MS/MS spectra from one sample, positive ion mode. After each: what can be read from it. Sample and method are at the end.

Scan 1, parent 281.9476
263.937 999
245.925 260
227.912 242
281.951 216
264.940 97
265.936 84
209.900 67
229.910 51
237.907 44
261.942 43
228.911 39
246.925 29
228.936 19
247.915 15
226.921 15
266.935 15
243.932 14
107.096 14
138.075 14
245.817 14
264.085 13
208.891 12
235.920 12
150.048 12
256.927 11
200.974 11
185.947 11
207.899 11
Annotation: Likely inorganic or metal-containing ion. (p = 0.80). Retention time: 82 s.

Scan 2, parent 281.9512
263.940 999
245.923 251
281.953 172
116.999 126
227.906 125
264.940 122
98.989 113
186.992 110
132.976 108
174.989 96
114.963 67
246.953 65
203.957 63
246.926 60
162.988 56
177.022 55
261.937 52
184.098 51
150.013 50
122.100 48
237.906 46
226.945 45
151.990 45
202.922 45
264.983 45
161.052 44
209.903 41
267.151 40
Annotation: Likely inorganic or metal-containing ion. This scan alone may not settle the call. (p = 0.75). Retention time: 87 s.

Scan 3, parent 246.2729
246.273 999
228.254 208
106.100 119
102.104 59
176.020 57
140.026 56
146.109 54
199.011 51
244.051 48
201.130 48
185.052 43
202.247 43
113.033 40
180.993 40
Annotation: Not annotated. Retention time: 555 s.

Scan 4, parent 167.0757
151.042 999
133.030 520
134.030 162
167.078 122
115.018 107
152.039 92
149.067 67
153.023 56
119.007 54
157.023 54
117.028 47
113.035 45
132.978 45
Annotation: Probably not a sample metabolite as such: calcium adduct ion, CaC8H15O+. (p = 0.55). Retention time: 560 s.

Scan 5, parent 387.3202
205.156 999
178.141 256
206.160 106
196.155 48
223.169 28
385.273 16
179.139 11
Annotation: Ranked ion formulas (unconfirmed): C21H43N2O4+ 0.09. Retention time: 588 s.

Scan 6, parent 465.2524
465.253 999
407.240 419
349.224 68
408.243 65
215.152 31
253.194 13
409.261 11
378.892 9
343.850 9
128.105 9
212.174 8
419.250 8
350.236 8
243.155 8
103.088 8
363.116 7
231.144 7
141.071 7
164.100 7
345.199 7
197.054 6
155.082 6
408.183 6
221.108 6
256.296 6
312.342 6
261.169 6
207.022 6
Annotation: Ranked ion formulas (unconfirmed): C26H33N4O4+ 0.10. Retention time: 599 s.

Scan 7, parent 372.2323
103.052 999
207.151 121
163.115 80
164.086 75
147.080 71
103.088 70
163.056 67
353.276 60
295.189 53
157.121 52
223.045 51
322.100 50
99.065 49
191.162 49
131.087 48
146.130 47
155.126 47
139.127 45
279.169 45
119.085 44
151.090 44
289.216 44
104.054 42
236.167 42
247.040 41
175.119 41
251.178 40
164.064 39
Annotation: Ranked ion formulas (unconfirmed): C18H34N3O3S+ 0.09. Small ions: 103.088 C4H11N2O+. Retention time: 607 s.

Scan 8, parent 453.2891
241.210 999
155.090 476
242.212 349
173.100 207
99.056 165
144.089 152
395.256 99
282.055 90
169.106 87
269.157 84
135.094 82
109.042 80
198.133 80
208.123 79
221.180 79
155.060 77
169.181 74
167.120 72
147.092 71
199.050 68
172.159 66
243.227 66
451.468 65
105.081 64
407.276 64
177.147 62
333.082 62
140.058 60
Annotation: Small ions: 167.120 C9H15N2O+, 99.056 C4H7N2O+. Retention time: 617 s.

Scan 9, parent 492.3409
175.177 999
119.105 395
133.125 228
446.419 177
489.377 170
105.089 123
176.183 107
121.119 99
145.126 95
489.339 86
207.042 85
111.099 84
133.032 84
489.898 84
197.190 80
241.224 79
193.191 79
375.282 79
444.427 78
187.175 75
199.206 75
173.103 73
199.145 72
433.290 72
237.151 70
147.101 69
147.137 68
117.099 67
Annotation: Small ions: 147.137 C8H19O2+, 119.105 C6H15O2+. Retention time: 644 s.

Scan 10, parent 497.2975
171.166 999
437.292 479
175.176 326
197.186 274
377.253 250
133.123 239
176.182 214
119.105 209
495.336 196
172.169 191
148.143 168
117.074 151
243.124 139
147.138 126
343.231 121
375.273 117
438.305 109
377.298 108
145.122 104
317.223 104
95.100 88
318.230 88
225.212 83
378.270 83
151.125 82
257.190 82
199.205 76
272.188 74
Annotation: Small ions: 148.143 C6H18N3O+, 147.138 C8H19O2+, 133.123 C7H17O2+, 119.105 C6H15O2+. Retention time: 645 s.

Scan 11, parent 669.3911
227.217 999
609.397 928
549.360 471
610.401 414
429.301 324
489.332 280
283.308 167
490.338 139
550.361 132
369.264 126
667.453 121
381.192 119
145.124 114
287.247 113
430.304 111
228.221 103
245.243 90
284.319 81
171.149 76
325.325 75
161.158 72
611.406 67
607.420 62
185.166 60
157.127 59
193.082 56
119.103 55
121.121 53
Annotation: Neutral losses: C6H12O6 to 489.332. Small ions: 145.124 C8H17O2+. Retention time: 648 s.

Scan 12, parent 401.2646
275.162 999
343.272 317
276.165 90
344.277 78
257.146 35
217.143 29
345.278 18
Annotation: Ranked ion formulas (unconfirmed): C20H37N2O6+ 0.25. Retention time: 666 s.

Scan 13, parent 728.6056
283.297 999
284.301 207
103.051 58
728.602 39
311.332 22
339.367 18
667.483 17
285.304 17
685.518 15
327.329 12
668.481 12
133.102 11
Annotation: Tentatively the lipid HexCer 36:0;O3 (C42H83NO9, [M+H-H2O]+). (p = 0.59). Retention time: 807 s.
Fragment ions: 728.602 C42H82NO8+ (precursor) | 283.297 C19H39O+

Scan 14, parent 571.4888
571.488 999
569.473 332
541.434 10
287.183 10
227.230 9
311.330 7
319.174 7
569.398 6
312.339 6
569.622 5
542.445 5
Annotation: Ranked ion formulas (unconfirmed): C41H63O+ 0.58. Retention time: 814 s.

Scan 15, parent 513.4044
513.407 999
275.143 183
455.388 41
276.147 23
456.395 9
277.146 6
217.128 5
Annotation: Ranked ion formulas (unconfirmed): C32H53N2O3+ 0.12. Retention time: 816 s.

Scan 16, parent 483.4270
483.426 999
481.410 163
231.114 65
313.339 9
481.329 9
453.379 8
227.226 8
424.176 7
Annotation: Ranked ion formulas (unconfirmed): C27H55N4O3+ 0.33. Retention time: 819 s.

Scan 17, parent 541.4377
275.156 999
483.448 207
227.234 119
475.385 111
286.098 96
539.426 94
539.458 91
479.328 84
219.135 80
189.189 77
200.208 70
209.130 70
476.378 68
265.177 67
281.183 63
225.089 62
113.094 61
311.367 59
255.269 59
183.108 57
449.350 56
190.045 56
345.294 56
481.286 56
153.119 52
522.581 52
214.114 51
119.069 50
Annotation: Ranked ion formulas (unconfirmed): C34H57N2O3+ 0.18. Small ions: 119.069 C5H11O3+. Retention time: 1194 s.

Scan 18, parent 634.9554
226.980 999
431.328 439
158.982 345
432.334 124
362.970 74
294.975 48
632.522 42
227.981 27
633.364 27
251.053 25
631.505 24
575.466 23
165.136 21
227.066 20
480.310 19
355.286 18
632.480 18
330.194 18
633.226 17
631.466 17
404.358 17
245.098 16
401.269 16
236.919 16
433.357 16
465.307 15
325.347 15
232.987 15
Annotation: Likely inorganic or metal-containing ion. (p = 0.80). Retention time: 1213 s.

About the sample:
Organism listed for the study: Colostethus panamansis
Acquired on: maXis
Sample metadata: setting: ventral skin; medium: R2A broth; extract: ethyl acetate
Data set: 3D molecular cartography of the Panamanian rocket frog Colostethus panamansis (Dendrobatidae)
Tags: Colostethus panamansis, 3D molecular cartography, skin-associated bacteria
